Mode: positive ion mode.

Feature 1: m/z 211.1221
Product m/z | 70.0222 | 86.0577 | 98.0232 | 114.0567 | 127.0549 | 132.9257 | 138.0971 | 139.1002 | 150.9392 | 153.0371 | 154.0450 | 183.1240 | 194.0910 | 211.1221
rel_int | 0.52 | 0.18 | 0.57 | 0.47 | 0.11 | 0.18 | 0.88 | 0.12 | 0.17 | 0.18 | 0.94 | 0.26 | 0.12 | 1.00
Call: Unassigned. Retention 117 s.

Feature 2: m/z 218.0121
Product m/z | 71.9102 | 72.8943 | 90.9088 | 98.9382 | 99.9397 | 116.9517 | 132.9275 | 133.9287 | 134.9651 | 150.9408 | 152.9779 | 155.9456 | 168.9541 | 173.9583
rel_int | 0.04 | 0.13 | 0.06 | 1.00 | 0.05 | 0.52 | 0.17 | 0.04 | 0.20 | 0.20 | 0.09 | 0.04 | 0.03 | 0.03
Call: Likely inorganic or metal-containing ion. Retention 125 s.

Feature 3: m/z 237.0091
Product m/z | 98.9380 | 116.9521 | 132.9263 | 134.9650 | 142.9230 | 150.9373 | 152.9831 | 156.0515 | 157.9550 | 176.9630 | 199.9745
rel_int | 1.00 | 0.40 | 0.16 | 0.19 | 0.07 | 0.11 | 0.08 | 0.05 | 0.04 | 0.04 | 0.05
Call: Likely inorganic or metal-containing ion. Retention 135 s.

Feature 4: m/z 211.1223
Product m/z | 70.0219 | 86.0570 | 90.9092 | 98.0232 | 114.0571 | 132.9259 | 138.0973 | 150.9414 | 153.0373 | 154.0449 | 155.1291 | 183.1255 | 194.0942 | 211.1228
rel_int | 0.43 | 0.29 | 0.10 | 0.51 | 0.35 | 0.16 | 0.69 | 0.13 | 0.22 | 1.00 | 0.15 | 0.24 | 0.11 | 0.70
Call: Losses from the precursor: NH3 to 194.0942. Retention 153 s.

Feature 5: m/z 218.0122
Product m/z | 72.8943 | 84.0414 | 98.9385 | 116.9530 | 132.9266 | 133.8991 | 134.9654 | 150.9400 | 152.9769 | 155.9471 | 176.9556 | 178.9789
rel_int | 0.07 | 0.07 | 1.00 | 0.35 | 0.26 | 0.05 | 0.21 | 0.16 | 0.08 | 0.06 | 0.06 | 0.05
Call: Likely inorganic or metal-containing ion. Retention 184 s.

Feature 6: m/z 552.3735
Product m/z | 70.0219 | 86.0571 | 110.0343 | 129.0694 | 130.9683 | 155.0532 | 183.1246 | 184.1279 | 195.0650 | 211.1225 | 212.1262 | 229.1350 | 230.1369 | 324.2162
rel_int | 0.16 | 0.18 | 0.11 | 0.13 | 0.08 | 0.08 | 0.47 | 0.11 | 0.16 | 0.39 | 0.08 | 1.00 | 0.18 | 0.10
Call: Not annotated. Retention 201 s.

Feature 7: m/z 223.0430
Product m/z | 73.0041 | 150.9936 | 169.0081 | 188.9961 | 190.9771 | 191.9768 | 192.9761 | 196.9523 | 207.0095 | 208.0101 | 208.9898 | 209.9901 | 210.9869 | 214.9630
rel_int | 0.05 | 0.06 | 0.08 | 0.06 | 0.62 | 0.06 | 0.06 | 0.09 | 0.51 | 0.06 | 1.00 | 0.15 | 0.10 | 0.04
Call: Likely inorganic or metal-containing ion. This scan alone may not settle the call. Retention 240 s.

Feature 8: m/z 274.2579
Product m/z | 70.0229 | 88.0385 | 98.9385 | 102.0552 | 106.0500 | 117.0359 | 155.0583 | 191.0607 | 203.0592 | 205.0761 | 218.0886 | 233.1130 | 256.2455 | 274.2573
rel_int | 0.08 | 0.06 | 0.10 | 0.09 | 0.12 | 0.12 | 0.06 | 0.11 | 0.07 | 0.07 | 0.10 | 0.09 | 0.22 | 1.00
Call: Losses from the precursor: H2O to 256.2455. Retention 256 s.

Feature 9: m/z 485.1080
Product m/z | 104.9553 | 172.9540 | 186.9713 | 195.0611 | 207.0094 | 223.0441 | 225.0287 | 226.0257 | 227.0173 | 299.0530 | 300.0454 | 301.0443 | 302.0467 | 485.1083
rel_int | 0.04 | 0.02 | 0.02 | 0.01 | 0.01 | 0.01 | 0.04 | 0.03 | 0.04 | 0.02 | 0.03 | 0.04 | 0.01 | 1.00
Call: Likely metal adduct ion. Retention 345 s.

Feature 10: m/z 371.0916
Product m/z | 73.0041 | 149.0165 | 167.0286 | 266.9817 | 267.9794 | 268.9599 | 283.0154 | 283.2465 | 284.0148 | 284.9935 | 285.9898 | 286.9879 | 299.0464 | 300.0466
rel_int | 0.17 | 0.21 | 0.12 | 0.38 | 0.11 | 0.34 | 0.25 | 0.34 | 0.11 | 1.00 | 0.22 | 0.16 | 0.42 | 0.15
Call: Probably not a sample metabolite as such: iron adduct ion, FeC14H23N2O6+. This scan alone may not settle the call. Retention 346 s.

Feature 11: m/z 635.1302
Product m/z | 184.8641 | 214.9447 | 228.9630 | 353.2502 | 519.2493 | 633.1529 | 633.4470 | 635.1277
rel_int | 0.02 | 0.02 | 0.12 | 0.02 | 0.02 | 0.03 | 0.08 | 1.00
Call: Likely inorganic or metal-containing ion. This scan alone may not settle the call. Retention 358 s.

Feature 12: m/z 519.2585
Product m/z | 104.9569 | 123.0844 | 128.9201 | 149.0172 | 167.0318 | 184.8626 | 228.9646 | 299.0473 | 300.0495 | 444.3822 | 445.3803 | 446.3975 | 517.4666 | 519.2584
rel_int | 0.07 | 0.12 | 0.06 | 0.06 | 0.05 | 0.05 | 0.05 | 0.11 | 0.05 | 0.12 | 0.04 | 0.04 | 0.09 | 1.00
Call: Tentative composition C27H34F3N4O3+. This scan alone may not settle the call. Retention 367 s.

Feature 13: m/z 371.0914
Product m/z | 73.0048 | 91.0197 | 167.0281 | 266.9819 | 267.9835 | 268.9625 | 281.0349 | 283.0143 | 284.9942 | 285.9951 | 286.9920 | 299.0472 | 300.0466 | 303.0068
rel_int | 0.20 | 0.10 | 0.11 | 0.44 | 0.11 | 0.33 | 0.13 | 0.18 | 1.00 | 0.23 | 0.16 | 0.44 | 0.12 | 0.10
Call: Probably not a sample metabolite as such: iron adduct ion, FeC14H23N2O6+. This scan alone may not settle the call. Retention 371 s.

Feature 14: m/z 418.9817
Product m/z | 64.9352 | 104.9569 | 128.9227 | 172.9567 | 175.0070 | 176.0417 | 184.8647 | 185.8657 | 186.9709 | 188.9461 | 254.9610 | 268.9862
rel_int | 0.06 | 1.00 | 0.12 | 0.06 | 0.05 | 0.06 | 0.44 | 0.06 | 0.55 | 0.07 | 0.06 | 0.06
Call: Likely inorganic or metal-containing ion. Retention 386 s.

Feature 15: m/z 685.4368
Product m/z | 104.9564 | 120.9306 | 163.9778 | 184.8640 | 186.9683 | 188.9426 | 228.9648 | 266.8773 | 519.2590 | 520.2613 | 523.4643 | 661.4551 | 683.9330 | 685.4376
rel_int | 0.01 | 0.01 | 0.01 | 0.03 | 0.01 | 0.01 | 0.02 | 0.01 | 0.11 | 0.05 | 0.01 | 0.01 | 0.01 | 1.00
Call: Tentative composition C42H63NaO4P+. This ion alone may not settle the call. Retention 399 s.

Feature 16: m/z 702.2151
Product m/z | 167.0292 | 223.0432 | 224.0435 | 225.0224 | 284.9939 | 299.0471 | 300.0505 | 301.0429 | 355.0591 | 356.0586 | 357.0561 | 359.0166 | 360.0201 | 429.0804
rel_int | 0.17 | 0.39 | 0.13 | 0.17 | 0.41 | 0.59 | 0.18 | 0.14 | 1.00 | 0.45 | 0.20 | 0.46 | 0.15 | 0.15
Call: Formula candidates: C32H36N3O15+, score 0.10. Retention 417 s.

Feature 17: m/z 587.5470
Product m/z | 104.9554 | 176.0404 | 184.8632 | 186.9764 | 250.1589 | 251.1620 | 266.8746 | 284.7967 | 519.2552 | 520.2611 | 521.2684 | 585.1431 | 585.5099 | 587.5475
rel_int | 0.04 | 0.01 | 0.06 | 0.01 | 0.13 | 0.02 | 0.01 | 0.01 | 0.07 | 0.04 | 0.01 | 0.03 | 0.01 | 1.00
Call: Likely inorganic or metal-containing ion. This scan alone may not settle the call. Retention 420 s.

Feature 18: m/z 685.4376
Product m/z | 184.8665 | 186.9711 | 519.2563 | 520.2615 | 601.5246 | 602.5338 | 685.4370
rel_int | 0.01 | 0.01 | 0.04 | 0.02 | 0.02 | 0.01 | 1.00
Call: Tentative composition C42H63NaO4P+. This ion alone may not settle the call. Retention 437 s.

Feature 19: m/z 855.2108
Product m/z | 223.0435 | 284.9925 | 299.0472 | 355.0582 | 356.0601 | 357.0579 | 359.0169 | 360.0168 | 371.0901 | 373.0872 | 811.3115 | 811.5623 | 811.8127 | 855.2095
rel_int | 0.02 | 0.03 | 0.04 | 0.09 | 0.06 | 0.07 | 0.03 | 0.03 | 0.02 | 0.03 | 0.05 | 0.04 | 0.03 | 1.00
ion | C5H12NaO8+ | C3H9O15+ | - | C20H12NaO5+ | - | C16H14NaO8+ | - | - | - | - | - | - | - | C42H40NaO18+ (precursor)
Call: Tentative composition C42H40NaO18+. This scan alone may not settle the call. Retention 457 s.

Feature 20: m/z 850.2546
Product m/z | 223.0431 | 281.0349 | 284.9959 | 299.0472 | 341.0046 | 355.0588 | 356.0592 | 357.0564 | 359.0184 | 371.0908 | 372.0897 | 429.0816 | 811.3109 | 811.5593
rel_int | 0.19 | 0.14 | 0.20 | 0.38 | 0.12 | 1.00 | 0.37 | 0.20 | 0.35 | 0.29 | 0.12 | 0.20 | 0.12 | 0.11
ion | - | C5H13O13+ | C6H7NO12+• | - | - | - | C11H16O13+• | - | - | C23H15O5+ | - | C21H17O10+ | - | -
Call: Tentative composition C42H44NO18+. This ion alone may not settle the call. Retention 457 s.

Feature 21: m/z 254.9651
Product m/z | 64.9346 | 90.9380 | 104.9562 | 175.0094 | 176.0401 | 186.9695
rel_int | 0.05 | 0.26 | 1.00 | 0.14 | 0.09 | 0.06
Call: Likely inorganic or metal-containing ion. Retention 462 s.

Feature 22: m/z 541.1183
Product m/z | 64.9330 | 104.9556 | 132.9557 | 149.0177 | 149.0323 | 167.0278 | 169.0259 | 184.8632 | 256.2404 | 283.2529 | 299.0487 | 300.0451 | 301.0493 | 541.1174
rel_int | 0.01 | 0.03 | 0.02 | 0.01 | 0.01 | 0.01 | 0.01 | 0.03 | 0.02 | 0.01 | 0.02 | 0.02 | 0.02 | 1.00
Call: Likely inorganic or metal-containing ion. This scan alone may not settle the call. Retention 464 s.

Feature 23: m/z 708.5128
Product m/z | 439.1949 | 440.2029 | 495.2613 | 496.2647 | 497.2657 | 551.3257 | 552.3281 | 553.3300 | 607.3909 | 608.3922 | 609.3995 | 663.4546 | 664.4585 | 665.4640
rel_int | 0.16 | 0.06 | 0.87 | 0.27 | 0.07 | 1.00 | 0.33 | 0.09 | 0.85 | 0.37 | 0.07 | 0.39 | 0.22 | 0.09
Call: Formula candidates: C37H76NO7P2+, score 0.12. Losses from the precursor: C2H7N to 663.4546. Retention 504 s.

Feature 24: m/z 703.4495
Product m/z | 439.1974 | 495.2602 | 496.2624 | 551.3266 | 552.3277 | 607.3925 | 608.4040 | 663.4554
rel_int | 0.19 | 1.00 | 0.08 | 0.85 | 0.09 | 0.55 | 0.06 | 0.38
ion | - | - | - | - | - | C38H56O4P+ loss of C4H9NaO | - | C42H64O4P+ loss of HNaO
Call: Tentative composition C42H65NaO5P+. Retention 508 s.

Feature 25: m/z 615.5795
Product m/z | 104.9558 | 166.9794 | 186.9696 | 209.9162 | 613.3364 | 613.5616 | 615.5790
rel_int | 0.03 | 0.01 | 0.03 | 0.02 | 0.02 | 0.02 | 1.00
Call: Likely inorganic or metal-containing ion. Retention 534 s.

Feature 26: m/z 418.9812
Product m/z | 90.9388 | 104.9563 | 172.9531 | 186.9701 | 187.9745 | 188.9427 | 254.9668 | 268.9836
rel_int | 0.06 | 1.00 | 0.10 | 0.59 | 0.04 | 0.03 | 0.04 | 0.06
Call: Likely inorganic or metal-containing ion. Retention 568 s.

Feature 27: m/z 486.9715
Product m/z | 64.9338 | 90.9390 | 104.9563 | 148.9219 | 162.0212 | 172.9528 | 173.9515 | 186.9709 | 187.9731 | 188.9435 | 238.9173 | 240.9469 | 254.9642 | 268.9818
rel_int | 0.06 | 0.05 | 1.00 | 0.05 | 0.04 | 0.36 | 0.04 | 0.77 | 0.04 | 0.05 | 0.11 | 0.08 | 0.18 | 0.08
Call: Likely inorganic or metal-containing ion. Retention 568 s.

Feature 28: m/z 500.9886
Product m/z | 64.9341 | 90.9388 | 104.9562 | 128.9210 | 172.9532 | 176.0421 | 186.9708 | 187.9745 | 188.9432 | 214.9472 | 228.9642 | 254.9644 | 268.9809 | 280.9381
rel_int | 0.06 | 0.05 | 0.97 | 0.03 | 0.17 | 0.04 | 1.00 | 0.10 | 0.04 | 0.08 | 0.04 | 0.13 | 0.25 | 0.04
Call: Likely inorganic or metal-containing ion. Retention 568 s.

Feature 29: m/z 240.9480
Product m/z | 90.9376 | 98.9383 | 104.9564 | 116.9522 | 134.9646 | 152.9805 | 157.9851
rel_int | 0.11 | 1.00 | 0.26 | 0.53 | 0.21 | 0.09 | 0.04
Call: Likely inorganic or metal-containing ion. Retention 569 s.

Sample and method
MS platform: impact HD
Sample metadata: run type: blank
Title: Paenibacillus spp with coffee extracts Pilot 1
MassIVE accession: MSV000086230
